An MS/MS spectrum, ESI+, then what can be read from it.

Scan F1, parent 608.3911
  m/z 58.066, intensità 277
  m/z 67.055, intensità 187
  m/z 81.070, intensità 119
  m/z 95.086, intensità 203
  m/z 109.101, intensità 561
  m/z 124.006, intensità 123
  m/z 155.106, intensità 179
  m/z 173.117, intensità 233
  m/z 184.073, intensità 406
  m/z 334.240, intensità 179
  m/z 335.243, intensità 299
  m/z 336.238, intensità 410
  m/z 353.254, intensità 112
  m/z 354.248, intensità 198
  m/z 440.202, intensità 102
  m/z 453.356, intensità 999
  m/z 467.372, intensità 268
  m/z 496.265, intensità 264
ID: Ion formula probably C30H59NO9P+. Class: Glycerophospholipids. This scan alone may not settle the call. Observed at 1381 s.
Peaks:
496.265 C22H43NO9P+
467.372 C28H51O5+
453.356 C27H49O5+
440.202 C18H35NO9P+
336.238 C16H34NO6+
335.243 C17H35O6+
184.073 C5H15NO4P+
173.117 C9H17O3+
155.106 C9H15O2+
109.101 C8H13+
95.086 C7H11+
81.070 C6H9+
67.055 C5H7+
58.066 C3H8N+

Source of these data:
Organism or sample type: Planococcus maritimus
MS platform: Q Exactive Plus
Preparation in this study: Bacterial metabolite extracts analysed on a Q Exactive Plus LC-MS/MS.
Setting: Wadden Sea isolate
Material: bacterial metabolite extract
Dataset: microbeMASST submission MPI Bremen
